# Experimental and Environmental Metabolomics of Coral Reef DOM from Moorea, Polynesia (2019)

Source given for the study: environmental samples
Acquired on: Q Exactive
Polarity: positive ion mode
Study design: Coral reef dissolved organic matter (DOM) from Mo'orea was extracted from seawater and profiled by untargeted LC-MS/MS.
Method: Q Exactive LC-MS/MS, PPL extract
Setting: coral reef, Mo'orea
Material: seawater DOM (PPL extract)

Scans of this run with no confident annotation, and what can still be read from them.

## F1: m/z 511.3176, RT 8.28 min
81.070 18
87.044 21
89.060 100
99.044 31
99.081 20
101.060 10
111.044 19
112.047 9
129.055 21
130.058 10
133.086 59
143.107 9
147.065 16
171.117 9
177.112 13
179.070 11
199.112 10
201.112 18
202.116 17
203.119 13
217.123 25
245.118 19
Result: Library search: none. No formula scored well. Fragments with one fitting formula: 171.117 C13H15+, 147.065 C6H11O4+, 143.107 C8H15O2+, 133.086 C6H13O3+, 129.055 C6H9O3+, 111.044 C6H7O2+, 101.060 C5H9O2+, 99.081 C6H11O+, 99.044 C5H7O2+, 89.060 C4H9O2+, 87.044 C4H7O2+, 81.070 C6H9+. Commonly read as 133.086 (polyethylene glycol unit), 89.060 (polyethylene glycol unit), though other structures fit.

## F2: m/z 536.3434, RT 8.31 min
83.049 5 C5H7O+
87.044 2
89.060 8 C4H9O2+
99.044 4 C5H7O2+
100.052 4
101.060 15 C5H9O2+
111.044 36 C6H7O2+
129.055 44 C6H9O3+
133.086 5 C6H13O3+
147.065 27 C6H11O4+
155.071 4
173.081 10 C8H13O4+
183.102 18 C10H15O3+
187.097 4
201.112 100 C10H17O4+
255.159 4
311.150 3
329.160 14
347.170 3
373.187 3
383.205 2
401.218 21
Result: Ion C26H50NO10+, likely [M+NH4]+ of C26H46O10; structure open. Estimated probability 0.84.

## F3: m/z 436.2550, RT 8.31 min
81.070 8 C6H9+
83.049 4 C5H7O+
83.086 2
87.044 2
89.060 2
99.044 90 C5H7O2+
99.081 9 C6H11O+
101.060 24 C5H9O2+
111.044 45 C6H7O2+
129.055 59 C6H9O3+
143.107 10 C8H15O2+
147.065 45 C6H11O4+
183.102 15 C10H15O3+
201.112 100 C10H17O4+
215.128 14 C11H19O4+
259.154 5 C13H23O5+
311.150 3
313.165 3
329.160 12
357.191 5 C18H29O7+ (C2H9NO2 lost)
401.220 6
Result: Tentatively (AA-BD)2 linear, O=C(O)CCCCC(=O)OCCCCOC(=O)CCCCC(=O)OCCCCO (C20H34O9, [M+NH4]+). Likely class: Hydroxy acids and derivatives. Estimated probability 0.60.
Structure candidates for C20H34O9 [M+NH4]+, most likely first: (AA-BD)2 linear, O=C(O)CCCCC(=O)OCCCCOC(=O)CCCCC(=O)OCCCCO 0.60; something else 0.40

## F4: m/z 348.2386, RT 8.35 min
81.070 9 C6H9+
85.101 20 C6H13+
93.070 7 C7H9+
95.086 13 C7H11+
97.101 7 C7H13+
107.086 8 C8H11+
113.096 23 C7H13O+
121.101 12 C9H13+
125.096 9 C8H13O+
130.086 15
139.112 14 C9H15O+
141.127 7 C9H17O+
147.117 8 C11H15+
149.096 6 C10H13O+
155.107 7 C9H15O2+
165.128 11 C11H17O+
183.138 6 C11H19O2+
185.117 26 C10H17O3+
189.112 10 C9H17O4+
211.133 7
277.216 44
295.227 100
Result: Ion C17H34NO6+, likely [M+NH4]+ of C17H30O6; structure open. This scan alone may not settle the call. Estimated probability 0.89.

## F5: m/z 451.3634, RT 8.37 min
81.070 36 C6H9+
83.049 34 C5H7O+
93.070 40 C7H9+
95.086 33 C7H11+
99.044 73 C5H7O2+
101.060 42 C5H9O2+
105.070 37 C8H9+
107.086 31 C8H11+
109.065 32 C7H9O+
111.044 77 C6H7O2+
119.086 37 C9H11+
121.101 29 C9H13+
129.055 42 C6H9O3+
130.058 29
133.101 32 C10H13+
135.081 29 C9H11O+
145.122 100 C8H17O2+
147.065 38 C6H11O4+
201.112 42 C10H17O4+
202.116 36
433.220 29
434.212 47
Result: Best ion formula, uncertain: C24H51O7+. This scan alone may not settle the call. Estimated probability 0.79.

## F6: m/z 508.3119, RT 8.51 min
83.049 4
99.044 2
101.060 18 C5H9O2+
111.044 37 C6H7O2+
129.055 43 C6H9O3+
147.065 27 C6H11O4+
183.102 14 C10H15O3+
201.112 100 C10H17O4+ from *C(=O)CCCCC(=O)OCCCCO
273.170 7 C14H25O5+ from *CCCCOC(=O)CCCCC(=O)OCCCCO
329.160 7
401.218 5
Result: [M+NH4]+ of C24H42O10, probably O=C(CCCCC(=O)OCCCCOC(=O)CCCCC(=O)OCCCCO)OCCCCO. Likely class: Carboxylic acids and derivatives. Estimated probability 0.78.
Structure candidates for C24H42O10 [M+NH4]+, most likely first: O=C(CCCCC(=O)OCCCCOC(=O)CCCCC(=O)OCCCCO)OCCCCO 0.78; something else 0.22

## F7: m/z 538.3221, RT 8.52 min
83.049 7 C5H7O+
89.060 3
99.044 4 C5H7O2+
101.060 42 C5H9O2+
111.044 66 C6H7O2+
129.055 100 C6H9O3+
147.065 92 C6H11O4+
183.102 6 C10H15O3+
201.112 71 C10H17O4+
219.123 5 C10H19O5+
231.122 3
291.180 3
303.180 2
Result: Ion C25H48NO11+, likely [M+NH4]+ of C25H44O11; structure open. Estimated probability 0.88.

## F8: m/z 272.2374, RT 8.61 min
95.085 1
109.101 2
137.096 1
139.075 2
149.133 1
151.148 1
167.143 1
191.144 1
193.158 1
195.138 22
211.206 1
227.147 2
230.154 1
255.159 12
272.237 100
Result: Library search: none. No formula scored well. Fragments with one fitting formula: 151.148 C11H19+, 149.133 C11H17+, 109.101 C8H13+.

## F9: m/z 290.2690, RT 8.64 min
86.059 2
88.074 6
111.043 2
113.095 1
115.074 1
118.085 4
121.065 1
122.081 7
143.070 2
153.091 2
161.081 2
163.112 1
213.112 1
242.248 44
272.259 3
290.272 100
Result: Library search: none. Ranked ion formulas (unconfirmed): C16H36NO3+ (score 0.87, explains 49%). Under C16H36NO3+: main product ions: 272.259 C16H34NO2+, 242.248 C15H32NO+, 122.081 C4H12NO3+.

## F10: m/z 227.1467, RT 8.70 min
77.006 3 C2H5OS+
79.055 1 C6H7+
81.070 6 C6H9+
83.086 1 C6H11+
91.021 1 C3H7OS+
93.070 3 C7H9+
95.086 10 C7H11+
100.112 3
107.086 4 C8H11+
109.101 4 C8H13+
119.086 1 C9H11+
121.101 5 C9H13+
123.117 1 C9H15+
133.101 1 C10H13+ (C3H10OS lost)
135.117 3 C10H15+ (C3H8OS lost)
137.133 1 C10H17+ (C3H6OS lost)
149.133 1 C11H17+ (C2H6OS lost)
151.148 2 C11H19+ (C2H4OS lost)
175.148 1 C13H19+ (H4OS lost)
177.164 10 C13H21+ (H2OS lost)
209.153 1
227.147 100 precursor
Result: Ion C13H23OS+, likely [M+H]+ of C13H22OS; structure open. Estimated probability 0.88.

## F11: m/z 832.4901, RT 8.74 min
87.044 4
89.060 20 C4H9O2+
99.044 100 C5H7O2+
99.081 3
133.086 16 C6H13O3+
143.070 5 C7H11O3+
177.113 2
Result: Ion C38H74NO18+, likely [M+NH4]+ of C38H70O18; structure open. Estimated probability 0.74.

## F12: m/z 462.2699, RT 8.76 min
81.070 11 C6H9+
83.049 5 C5H7O+
95.086 6 C7H11+
99.044 19 C5H7O2+
99.081 20 C6H11O+
101.060 35 C5H9O2+
107.086 7 C8H11+
111.044 20 C6H7O2+
129.055 13 C6H9O3+
145.050 13 C6H9O4+
145.101 5 C11H13+
147.065 8 C6H11O4+
155.071 35 C8H11O3+
173.081 32 C8H13O4+
183.102 7 C10H15O3+
199.096 6 C10H15O4+
201.112 11 C10H17O4+
217.107 32 C10H17O5+
227.128 9 C12H19O4+
345.156 17 C16H25O8+
417.213 100 C20H33O9+ (C2H7N lost)
462.271 92 precursor
Result: Ion C22H40NO9+, likely [M+NH4]+ of C22H36O9; structure open. This scan alone may not settle the call. Estimated probability 0.76.

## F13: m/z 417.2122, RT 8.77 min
83.049 13 C5H7O+
85.029 5 C4H5O2+
89.060 5 C4H9O2+
99.044 11 C5H7O2+
101.060 12 C5H9O2+
111.044 42 C6H7O2+
113.060 2
127.075 6 C7H11O2+
129.055 21 C6H9O3+
147.065 4 C6H11O4+
155.070 100 C8H11O3+
173.081 84 C8H13O4+
183.102 6 C10H15O3+
199.097 5 C10H15O4+
217.107 54 C10H17O5+
227.128 8 C12H19O4+
245.138 2
320.289 2
345.155 21 C16H25O8+ (C4H8O lost)
373.185 3
381.227 5
417.213 33 precursor
Result: Ion C20H33O9+, likely [M+H]+ of C20H32O9; structure open. Estimated probability 0.72.
Structure candidates for C20H32O9 [M+H]+, most likely first: O=C1CCCCC(=O)OCCOCCOC(=O)CCCCC(=O)OCCCCO1 (in silico) 0.12; CC1CCOC(=O)CCCCC(=O)OCCOCCOC(=O)CCCCC(=O)O1 (in silico) 0.03; something else 0.85

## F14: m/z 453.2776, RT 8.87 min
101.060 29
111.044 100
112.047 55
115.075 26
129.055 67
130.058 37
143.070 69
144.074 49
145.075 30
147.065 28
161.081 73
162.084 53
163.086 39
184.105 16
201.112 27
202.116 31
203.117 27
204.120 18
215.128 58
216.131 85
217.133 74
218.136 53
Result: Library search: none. No formula scored well. Fragments with one fitting formula: 161.081 C7H13O4+, 147.065 C6H11O4+, 143.070 C7H11O3+, 129.055 C6H9O3+, 115.075 C6H11O2+, 111.044 C6H7O2+, 101.060 C5H9O2+.

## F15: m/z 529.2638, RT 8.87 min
83.049 8 C5H7O+
101.060 34 C5H9O2+
111.044 71 C6H7O2+
129.055 71 C6H9O3+
147.065 39 C6H11O4+
183.102 32 C10H15O3+
201.112 100 C10H17O4+
255.159 6 C14H23O4+
311.149 2
329.160 4 C16H25O7+
401.218 4 C20H33O8+
Result: Best ion formula, uncertain: C26H41O11+. This ion alone may not settle the call. Estimated probability 0.75.
